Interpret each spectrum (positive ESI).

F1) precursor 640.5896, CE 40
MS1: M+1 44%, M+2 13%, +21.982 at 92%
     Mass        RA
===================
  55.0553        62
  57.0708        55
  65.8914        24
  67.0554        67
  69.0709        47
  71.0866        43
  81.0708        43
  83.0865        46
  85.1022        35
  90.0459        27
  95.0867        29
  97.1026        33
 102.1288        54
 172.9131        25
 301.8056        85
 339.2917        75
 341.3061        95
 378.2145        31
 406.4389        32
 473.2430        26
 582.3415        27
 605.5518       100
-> The ion is C39H78NO5+. Likely class: Glycerolipids. A better scan would help confirm this. Confidence 0.97. Elutes at 564 s.

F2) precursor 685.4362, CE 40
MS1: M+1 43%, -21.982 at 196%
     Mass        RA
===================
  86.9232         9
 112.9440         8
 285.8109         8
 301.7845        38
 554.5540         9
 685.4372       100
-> The ion is C42H63NaO4P+. This ion alone may not settle the call. Elutes at 565 s.

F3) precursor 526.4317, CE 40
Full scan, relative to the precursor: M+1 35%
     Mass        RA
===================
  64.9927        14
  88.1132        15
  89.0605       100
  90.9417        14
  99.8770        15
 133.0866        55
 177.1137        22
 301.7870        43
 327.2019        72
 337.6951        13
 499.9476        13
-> C27H60NO8+; most likely C27H56O8 as [M+NH4]+. No structure assigned. Confidence 0.87. Elutes at 566 s.
Chance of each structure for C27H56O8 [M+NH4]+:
CCCCCCCCCCCCCOCCOCCOCCOCCOCCOCCOCCO 26%
CCCCCCCCCCCC(C)OCCOCCOCCOCCOCCOCCOCCO (in silico) 6%
not listed 68%

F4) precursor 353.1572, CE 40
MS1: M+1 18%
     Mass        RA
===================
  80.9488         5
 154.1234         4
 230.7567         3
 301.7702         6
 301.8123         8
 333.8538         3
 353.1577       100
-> The ion is C16H26NaO7+. This ion alone may not settle the call. Elutes at 564 s.

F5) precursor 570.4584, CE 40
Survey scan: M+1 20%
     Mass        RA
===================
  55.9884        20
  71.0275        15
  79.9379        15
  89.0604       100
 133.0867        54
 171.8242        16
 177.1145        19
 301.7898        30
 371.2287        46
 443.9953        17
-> Best ion formula, uncertain: C29H64NO9+. A better scan would help confirm this. Elutes at 566 s.

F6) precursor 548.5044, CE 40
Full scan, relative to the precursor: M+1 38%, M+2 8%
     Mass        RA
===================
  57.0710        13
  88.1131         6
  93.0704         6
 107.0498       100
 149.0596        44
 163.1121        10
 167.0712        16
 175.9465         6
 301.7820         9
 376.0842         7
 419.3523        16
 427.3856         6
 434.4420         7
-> Main product ions: 167.0712 C9H11O3+, 163.1121 C11H15O+, 107.0498 C7H7O+, 93.0704 C7H9+, 57.0710 C4H9+. Likely Irganox 1076, CCCCCCCCCCCCCCCCCCOC(=O)CCc1cc(C(C)(C)C)c(O)c(C(C)(C)C)c1 or a close isomer (C35H62O3, [M+NH4]+). Confidence 0.79. Elutes at 567 s.
Chance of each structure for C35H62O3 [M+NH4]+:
Irganox 1076, CCCCCCCCCCCCCCCCCCOC(=O)CCc1cc(C(C)(C)C)c(O)c(C(C)(C)C)c1 79%
not listed 21%

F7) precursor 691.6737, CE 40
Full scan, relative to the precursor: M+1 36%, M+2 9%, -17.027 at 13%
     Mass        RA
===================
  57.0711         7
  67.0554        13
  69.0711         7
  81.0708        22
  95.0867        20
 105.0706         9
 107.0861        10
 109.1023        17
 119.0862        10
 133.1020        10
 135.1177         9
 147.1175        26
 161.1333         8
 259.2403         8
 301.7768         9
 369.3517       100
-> Low-mass fragments fit 147.1175 C11H15+, 135.1177 C10H15+, 133.1020 C10H13+, 119.0862 C9H11+, 109.1023 C8H13+, 107.0861 C8H11+, 105.0706 C8H9+, 81.0708 C6H9+. Formula: undetermined. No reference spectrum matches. Elutes at 564 s.

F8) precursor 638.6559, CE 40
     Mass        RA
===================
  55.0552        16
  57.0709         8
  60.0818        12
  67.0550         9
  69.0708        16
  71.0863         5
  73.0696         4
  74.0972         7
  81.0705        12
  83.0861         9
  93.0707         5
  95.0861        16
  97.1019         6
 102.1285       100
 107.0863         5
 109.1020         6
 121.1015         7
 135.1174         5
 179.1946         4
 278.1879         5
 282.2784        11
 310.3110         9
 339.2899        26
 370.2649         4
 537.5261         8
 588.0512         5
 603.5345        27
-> Low-mass fragments fit 121.1015 C9H13+, 102.1285 C6H16N+, 95.0861 C7H11+, 83.0861 C6H11+, 81.0705 C6H9+, 74.0972 C4H12N+, 69.0708 C5H9+, 67.0550 C5H7+. Tentative formulas, best first: C40H84N3O2+ 0.22. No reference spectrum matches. The spectrum may be mixed. Elutes at 567 s.

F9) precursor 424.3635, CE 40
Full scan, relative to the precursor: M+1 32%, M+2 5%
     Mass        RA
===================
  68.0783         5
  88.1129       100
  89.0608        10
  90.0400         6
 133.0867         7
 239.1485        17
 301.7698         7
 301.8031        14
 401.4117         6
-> Best ion formula, uncertain: C22H50NO6+. Likely class: Organooxygen compounds. A better scan would help confirm this. Confidence 0.87. Elutes at 567 s.

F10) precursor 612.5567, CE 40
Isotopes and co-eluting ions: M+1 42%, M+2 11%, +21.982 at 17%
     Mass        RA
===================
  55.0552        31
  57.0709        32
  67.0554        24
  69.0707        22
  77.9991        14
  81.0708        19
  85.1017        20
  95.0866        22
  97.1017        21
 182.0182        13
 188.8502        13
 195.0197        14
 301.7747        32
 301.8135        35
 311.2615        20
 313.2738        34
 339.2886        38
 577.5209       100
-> Peaks explained: 57.0709 C4H9+, 55.0552 C4H7+. The ion is C37H74NO5+. Elutes at 563 s.

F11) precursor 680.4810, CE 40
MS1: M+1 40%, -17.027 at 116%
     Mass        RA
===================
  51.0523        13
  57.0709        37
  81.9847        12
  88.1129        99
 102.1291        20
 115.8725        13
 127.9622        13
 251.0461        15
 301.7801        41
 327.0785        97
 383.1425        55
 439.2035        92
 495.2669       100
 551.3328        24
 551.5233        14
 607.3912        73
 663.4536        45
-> The ion is C42H67NO4P+. This ion alone may not settle the call. Elutes at 566 s.

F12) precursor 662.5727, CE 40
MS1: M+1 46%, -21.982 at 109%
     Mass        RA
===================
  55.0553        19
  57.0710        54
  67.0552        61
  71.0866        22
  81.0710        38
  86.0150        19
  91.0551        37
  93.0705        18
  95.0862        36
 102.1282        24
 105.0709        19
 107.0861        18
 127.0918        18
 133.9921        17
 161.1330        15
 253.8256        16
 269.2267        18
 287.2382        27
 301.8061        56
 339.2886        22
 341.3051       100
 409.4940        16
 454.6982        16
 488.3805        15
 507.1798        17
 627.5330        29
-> The ion is C41H76NO5+. A better scan would help confirm this. Confidence 0.95. Elutes at 564 s.

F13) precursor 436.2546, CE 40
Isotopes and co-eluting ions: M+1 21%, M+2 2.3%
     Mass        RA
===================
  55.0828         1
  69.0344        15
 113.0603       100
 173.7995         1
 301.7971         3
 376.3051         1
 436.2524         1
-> Peaks explained: 113.0603 C6H9O2+, 69.0344 C4H5O+. Tentatively C=C(C)C(=O)OCCOCCOCCOCCOCCOCCOC(=O)C(=C)C or a related isomer (C20H34O9, [M+NH4]+). Confidence 0.51. Elutes at 567 s.
Chance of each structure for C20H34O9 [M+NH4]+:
C=C(C)C(=O)OCCOCCOCCOCCOCCOCCOC(=O)C(=C)C 30%
not listed 70%

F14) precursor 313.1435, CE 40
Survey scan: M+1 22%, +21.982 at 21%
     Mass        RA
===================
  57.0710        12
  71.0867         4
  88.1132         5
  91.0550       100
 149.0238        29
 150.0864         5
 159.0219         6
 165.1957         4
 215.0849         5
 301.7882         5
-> Likely Benzyl butyl phthalate, CCCCOC(=O)c1ccccc1C(=O)OCc1ccccc1 or a close isomer (C19H20O4, [M+H]+). Confidence 0.81. Elutes at 563 s.
Chance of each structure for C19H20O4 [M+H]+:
Benzyl butyl phthalate, CCCCOC(=O)c1ccccc1C(=O)OCc1ccccc1 81%
not listed 19%

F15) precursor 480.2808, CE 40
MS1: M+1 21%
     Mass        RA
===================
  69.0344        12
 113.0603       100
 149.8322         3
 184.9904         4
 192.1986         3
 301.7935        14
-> Fragment formulas: 113.0603 C6H9O2+, 69.0344 C4H5O+. [M+NH4]+ of C22H38O10; best candidate, uncertain: C=C(C)C(=O)OCCOCCOCCOCCOCCOCCOCCOC(=O)C(=C)C. Confidence 0.54. Elutes at 564 s.
Chance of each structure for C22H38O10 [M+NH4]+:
C=C(C)C(=O)OCCOCCOCCOCCOCCOCCOCCOC(=O)C(=C)C 54%
not listed 46%

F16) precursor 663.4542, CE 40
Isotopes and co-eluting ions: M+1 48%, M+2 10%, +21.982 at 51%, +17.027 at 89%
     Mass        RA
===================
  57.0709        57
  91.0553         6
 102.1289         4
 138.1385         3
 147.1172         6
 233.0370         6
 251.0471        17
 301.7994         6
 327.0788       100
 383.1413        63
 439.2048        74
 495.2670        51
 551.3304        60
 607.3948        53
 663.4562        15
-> Mass differences fit C4H8 to 607.3948. Low-mass fragments fit 91.0553 C7H7+. Formula: undetermined. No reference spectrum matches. Elutes at 564 s.

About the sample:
Acquired on: Thermo Q Exactive HF hybrid Orbitrap
Run type: blank
Data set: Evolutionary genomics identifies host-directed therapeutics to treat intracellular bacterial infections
